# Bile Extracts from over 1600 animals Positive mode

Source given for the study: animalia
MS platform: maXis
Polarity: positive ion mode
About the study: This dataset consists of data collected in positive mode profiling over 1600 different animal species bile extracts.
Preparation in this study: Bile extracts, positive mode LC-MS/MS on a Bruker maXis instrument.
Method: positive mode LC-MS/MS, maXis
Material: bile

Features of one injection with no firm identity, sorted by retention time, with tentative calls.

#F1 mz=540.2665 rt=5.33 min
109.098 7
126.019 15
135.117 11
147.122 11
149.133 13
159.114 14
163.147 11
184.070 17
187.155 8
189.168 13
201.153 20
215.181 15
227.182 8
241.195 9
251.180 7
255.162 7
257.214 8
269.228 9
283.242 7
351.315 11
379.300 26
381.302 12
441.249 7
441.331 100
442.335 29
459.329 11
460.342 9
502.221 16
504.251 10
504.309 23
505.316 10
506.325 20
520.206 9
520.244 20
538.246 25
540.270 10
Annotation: Small ions: 147.122 C5H15N4O+, 135.117 C10H15+, 126.019 C5H4NO3+.

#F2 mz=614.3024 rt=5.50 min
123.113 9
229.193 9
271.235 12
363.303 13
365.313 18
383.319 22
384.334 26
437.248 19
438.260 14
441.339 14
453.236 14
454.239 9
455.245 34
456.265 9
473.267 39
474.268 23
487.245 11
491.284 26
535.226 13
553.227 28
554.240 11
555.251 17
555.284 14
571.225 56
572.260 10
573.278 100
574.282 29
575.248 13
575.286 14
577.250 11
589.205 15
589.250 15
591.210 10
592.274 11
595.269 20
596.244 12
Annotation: No annotation.

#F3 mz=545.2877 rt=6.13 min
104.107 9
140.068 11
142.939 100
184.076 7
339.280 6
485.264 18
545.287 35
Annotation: Losses from the precursor: C2H4O2 to 485.264. Small ions: 104.107 C5H14NO+.

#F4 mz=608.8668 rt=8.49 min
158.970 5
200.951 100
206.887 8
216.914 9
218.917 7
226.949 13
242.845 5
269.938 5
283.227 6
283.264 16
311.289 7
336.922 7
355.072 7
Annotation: Likely inorganic or metal-containing ion. (p = 0.80)

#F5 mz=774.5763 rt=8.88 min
184.071 100 C5H15NO4P+
185.075 7
200.954 8
206.893 5
216.921 12
226.949 20
242.930 4
437.191 5
Annotation: Tentatively the lipid PC O-38:6 (C46H82NO7P, [M+H-H2O]+). (p = 0.59)

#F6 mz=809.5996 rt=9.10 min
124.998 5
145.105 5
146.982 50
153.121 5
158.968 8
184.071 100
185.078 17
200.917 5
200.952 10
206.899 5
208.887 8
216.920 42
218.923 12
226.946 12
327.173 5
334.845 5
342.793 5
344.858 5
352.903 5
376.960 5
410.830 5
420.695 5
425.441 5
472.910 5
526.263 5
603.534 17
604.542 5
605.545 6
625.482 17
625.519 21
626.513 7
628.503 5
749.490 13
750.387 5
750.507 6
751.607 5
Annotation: [M+NH4]+ of PC 34:1;O2, C42H82NO10P.
